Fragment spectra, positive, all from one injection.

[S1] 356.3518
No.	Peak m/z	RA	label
1	83.0873	70
2	91.0582	64
3	100.0804	162
4	114.0918	66	C6H12NO+
5	126.1373	80
6	158.9938	98
7	177.0139	93
8	190.1019	70
9	219.0284	66
10	303.3042	110	C22H39+
11	321.3120	123
12	331.3087	90
13	338.3420	999	C22H44NO+
14	339.3465	297
Likely formula C22H45NO2 ([M+H]+, ion C22H46NO2+). Elutes at 442 s.

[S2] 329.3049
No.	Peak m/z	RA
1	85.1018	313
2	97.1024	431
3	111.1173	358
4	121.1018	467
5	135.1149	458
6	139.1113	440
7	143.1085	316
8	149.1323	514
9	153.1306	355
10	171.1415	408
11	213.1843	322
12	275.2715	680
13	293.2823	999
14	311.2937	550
The ion is C20H41O3+. This scan alone may not settle the call. Elutes at 438 s.

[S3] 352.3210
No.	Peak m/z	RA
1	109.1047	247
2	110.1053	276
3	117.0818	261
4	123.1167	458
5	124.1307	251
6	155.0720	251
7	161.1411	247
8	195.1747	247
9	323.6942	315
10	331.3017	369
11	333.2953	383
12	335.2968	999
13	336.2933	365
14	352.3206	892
Best ion formula, uncertain: C22H42NO2+. Much of the strong signal is not assigned to this ion. Elutes at 435 s.

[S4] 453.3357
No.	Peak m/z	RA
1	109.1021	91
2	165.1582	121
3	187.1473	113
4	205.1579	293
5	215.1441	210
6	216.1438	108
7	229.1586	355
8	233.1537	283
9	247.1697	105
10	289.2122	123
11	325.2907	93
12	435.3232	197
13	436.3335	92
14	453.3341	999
Best ion formula, uncertain: C30H45O3+. Elutes at 440 s.

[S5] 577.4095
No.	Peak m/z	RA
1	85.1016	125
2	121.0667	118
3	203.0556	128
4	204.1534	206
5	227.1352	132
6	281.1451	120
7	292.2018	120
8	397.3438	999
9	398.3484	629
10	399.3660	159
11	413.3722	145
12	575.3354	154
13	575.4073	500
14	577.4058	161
Best ion formula, uncertain: C34H57O7+. This scan alone may not settle the call. Much of the strong signal is not assigned to this ion. Elutes at 435 s.

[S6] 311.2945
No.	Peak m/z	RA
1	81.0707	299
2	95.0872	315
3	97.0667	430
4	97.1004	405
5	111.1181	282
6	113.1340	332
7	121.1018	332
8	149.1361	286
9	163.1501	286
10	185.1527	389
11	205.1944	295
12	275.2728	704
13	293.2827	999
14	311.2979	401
The ion is C20H39O2+. Elutes at 438 s.

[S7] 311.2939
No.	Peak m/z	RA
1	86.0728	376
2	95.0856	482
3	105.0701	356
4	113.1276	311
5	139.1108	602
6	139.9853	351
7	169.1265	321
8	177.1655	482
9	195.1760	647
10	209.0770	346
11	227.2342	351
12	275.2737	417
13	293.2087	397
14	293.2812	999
Best ion formula, uncertain: C20H39O2+. Much of the strong signal is not assigned to this ion. Elutes at 439 s.

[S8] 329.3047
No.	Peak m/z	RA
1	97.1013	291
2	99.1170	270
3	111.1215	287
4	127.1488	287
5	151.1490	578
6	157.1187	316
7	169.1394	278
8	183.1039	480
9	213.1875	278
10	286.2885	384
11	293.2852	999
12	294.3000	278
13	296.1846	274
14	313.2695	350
Best ion formula, uncertain: C20H41O3+. Much of the strong signal is not assigned to this ion. Elutes at 439 s.

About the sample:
Source: Homo sapiens
Instrument: maXis
Preparation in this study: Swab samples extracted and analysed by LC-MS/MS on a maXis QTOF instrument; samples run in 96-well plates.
This injection: material: skin of right hand
Study: Amazon skin and environmental samples
